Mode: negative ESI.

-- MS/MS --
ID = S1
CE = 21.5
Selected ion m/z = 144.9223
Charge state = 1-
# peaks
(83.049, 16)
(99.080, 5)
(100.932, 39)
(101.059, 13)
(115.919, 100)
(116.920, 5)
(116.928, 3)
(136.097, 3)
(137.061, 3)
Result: Likely inorganic or metal-containing ion. (p = 0.80). RT = 824 s

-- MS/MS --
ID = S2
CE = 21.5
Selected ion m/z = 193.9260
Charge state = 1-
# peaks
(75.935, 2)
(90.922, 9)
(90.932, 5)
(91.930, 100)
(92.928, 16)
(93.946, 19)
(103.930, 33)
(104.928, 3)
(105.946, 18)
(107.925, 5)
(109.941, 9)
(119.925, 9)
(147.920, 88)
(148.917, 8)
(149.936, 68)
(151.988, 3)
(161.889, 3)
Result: Likely inorganic or metal-containing ion. (p = 0.80). RT = 819 s

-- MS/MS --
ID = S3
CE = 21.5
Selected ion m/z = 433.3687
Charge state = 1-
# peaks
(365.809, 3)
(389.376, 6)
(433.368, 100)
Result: Composition C28H49O3-; not identified further. A better scan would help confirm this. RT = 828 s

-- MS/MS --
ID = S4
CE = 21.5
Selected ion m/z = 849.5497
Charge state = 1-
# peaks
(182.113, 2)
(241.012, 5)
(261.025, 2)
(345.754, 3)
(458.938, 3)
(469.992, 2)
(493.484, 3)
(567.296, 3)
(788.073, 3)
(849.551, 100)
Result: Likely the lipid PI 35:1 (C44H83O13P, [M-H]-). RT = 825 s

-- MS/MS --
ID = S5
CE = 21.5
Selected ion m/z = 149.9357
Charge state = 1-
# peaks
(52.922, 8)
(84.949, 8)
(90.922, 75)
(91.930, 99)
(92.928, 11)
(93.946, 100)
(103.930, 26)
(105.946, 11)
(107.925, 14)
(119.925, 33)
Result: Likely inorganic or metal-containing ion. (p = 0.80). RT = 823 s

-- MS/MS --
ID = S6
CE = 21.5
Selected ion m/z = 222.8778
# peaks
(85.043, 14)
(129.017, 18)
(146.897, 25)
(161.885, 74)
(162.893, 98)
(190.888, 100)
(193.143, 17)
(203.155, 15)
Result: Likely inorganic or metal-containing ion. (p = 0.80). RT = 820 s

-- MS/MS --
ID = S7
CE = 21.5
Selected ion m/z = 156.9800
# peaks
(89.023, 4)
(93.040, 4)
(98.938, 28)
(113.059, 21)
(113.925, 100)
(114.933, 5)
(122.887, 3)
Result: Likely inorganic or metal-containing ion. (p = 0.80). RT = 827 s

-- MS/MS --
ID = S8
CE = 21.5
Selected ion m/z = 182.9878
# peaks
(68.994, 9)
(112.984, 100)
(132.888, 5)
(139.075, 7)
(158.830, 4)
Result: Likely inorganic or metal-containing ion. A better scan would help confirm this. (p = 0.78). RT = 823 s

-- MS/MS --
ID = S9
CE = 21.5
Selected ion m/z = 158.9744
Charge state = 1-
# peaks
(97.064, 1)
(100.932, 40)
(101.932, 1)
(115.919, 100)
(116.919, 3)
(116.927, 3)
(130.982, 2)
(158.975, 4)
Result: Likely inorganic or metal-containing ion. (p = 0.80). RT = 826 s

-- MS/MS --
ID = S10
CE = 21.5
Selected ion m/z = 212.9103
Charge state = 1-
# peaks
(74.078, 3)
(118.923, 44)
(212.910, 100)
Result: Likely inorganic or metal-containing ion. A better scan would help confirm this. (p = 0.78). RT = 827 s

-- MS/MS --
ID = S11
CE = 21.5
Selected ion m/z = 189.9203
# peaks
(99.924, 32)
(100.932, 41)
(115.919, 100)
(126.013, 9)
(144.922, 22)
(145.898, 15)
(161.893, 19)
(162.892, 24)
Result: Likely inorganic or metal-containing ion. (p = 0.80). RT = 827 s

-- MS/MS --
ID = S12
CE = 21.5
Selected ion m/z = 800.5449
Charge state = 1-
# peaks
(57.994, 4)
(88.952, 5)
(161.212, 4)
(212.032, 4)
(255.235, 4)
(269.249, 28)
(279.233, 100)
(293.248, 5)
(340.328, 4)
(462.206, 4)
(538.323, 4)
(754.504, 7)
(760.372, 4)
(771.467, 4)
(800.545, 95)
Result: Likely the lipid PS 37:2 (C43H80NO10P, [M-H]-). (p = 0.80). RT = 818 s.
Peak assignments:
269.249 C17H33O2-
279.233 C18H31O2-
293.248 C19H33O2-
754.504 C41H73NO9P- (loss of C2H6O)
800.545 C43H79NO10P- precursor

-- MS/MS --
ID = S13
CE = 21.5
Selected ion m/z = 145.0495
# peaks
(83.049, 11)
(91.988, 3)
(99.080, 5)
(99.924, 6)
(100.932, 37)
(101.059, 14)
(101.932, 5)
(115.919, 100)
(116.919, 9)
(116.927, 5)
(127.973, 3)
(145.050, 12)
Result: Likely inorganic or metal-containing ion. (p = 0.80) The spectrum may be mixed. RT = 822 s

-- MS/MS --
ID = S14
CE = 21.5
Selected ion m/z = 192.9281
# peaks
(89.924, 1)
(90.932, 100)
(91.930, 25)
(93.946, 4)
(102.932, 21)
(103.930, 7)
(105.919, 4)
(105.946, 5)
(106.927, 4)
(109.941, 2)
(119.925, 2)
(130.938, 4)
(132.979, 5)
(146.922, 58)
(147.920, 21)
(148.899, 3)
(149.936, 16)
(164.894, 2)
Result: Likely inorganic or metal-containing ion. (p = 0.80). RT = 830 s

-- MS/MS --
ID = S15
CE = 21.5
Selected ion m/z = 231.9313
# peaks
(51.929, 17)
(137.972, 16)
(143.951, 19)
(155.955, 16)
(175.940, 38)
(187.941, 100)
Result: Likely inorganic or metal-containing ion. (p = 0.65). RT = 829 s

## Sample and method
Sample origin: Solanum lycopersicum
Instrument: Thermo Q Exactive Plus Orbitrap
Preparation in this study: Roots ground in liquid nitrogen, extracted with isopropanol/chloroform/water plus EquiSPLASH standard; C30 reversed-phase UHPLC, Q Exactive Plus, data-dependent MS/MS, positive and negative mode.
Treatment: hypoxia (48 h waterlogging)
Material: roots
Method: C30 reversed phase, negative mode
Extract: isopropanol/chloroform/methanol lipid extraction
Strain: Moneymaker
Data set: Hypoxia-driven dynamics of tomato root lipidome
